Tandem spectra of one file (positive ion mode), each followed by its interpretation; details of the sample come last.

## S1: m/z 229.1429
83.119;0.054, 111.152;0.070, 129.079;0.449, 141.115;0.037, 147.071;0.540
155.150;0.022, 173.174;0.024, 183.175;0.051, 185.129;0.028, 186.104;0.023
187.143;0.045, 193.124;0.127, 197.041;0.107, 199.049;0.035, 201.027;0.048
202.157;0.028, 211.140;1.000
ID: The ion is C12H21O4+. A better scan would help confirm this. Some main peaks are unassigned, so the spectrum may be mixed. Eluted at 10.3 min.

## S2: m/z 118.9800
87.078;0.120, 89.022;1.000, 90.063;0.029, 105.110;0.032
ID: Reads as inorganic or metal-containing ion. A better scan would help confirm this. Estimated probability 0.78. Eluted at 10.3 min.

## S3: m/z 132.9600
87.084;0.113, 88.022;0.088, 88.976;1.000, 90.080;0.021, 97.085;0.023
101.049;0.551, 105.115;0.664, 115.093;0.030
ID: Reads as inorganic or metal-containing ion. A better scan would help confirm this. Estimated probability 0.78. Eluted at 10.3 min.

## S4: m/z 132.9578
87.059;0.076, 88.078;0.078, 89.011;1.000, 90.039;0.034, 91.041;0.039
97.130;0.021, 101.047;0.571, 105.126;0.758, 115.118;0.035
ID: Reads as inorganic or metal-containing ion. A better scan would help confirm this. Estimated probability 0.63. Eluted at 10.3 min.

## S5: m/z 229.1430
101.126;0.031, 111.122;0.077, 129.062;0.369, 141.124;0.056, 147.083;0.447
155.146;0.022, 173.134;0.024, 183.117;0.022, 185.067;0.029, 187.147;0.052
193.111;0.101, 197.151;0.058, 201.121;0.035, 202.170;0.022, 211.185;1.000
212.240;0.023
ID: Best ion formula, uncertain: C12H21O4+. A better scan would help confirm this. Some main peaks are unassigned, so the spectrum may be mixed. Eluted at 10.3 min.

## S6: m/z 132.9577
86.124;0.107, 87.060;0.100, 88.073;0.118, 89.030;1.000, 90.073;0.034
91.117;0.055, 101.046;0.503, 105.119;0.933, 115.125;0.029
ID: Reads as inorganic or metal-containing ion. A better scan would help confirm this. Estimated probability 0.72. Eluted at 10.4 min.

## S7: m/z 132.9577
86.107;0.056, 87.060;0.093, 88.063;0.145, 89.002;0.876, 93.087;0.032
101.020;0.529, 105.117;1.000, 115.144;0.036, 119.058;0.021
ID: Reads as inorganic or metal-containing ion. A better scan would help confirm this. Estimated probability 0.74. Eluted at 10.4 min.

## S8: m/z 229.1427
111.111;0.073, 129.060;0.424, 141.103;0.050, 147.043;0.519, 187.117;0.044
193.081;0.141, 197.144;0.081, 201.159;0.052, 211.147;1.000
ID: Best ion formula, uncertain: C12H21O4+. A better scan would help confirm this. Some main peaks are unassigned, so the spectrum may be mixed. Eluted at 10.4 min.

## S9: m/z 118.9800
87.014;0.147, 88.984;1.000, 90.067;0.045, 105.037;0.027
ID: Reads as inorganic or metal-containing ion. A better scan would help confirm this. Estimated probability 0.78. Eluted at 10.4 min.

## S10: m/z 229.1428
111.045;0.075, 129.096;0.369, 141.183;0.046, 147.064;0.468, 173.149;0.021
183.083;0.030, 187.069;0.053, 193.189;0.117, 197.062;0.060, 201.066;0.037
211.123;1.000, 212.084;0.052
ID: The ion is C12H21O4+. A better scan would help confirm this. Some main peaks are unassigned, so the spectrum may be mixed. Eluted at 10.4 min.

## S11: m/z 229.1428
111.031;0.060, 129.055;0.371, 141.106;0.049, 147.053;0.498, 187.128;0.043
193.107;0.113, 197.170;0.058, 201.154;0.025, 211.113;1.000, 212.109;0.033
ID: The ion is C12H21O4+. A better scan would help confirm this. Some main peaks are unassigned, so the spectrum may be mixed. Eluted at 10.4 min.

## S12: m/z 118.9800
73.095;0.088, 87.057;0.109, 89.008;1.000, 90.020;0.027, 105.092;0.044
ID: Reads as inorganic or metal-containing ion. A better scan would help confirm this. Estimated probability 0.78. Eluted at 10.4 min.

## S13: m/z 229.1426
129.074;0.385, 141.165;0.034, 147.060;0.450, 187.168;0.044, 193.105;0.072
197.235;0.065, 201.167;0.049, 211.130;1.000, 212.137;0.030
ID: Best ion formula, uncertain: C12H21O4+. A better scan would help confirm this. Eluted at 10.4 min.

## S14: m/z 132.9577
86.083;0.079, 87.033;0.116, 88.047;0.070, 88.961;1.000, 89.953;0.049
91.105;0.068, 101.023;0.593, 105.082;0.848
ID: Reads as inorganic or metal-containing ion. A better scan would help confirm this. Estimated probability 0.71. Eluted at 10.4 min.

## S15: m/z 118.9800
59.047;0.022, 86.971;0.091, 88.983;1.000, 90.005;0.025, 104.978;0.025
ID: Reads as inorganic or metal-containing ion. Estimated probability 0.65. Eluted at 10.4 min.

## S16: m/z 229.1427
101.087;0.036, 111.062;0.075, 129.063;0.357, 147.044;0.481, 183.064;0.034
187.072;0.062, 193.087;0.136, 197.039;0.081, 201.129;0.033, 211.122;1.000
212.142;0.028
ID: Best ion formula, uncertain: C12H21O4+. A better scan would help confirm this. Some main peaks are unassigned, so the spectrum may be mixed. Eluted at 10.4 min.

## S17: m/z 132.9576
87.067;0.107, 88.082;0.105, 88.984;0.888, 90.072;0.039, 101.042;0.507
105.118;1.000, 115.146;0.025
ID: Reads as inorganic or metal-containing ion. A better scan would help confirm this. Estimated probability 0.72. Eluted at 10.4 min.

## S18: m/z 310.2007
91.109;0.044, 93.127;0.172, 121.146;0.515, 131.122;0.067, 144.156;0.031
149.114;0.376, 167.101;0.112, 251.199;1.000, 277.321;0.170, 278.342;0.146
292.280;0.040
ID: Best ion formula, uncertain: C15H29NNaO4+. Another ion of the same compound would help confirm this. Some main peaks are unassigned, so the spectrum may be mixed. Eluted at 10.4 min.

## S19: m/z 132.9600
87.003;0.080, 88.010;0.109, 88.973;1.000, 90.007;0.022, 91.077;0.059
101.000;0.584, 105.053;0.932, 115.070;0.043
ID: Reads as inorganic or metal-containing ion. A better scan would help confirm this. Estimated probability 0.78. Eluted at 10.4 min.

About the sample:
Organism or sample type: Homo sapiens
Acquired on: LTQ Orbitrap Velos (Thermo Scientific)
Study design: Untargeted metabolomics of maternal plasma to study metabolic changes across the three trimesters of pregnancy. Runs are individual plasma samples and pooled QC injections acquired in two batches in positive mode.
Run details: material: maternal plasma
Dataset: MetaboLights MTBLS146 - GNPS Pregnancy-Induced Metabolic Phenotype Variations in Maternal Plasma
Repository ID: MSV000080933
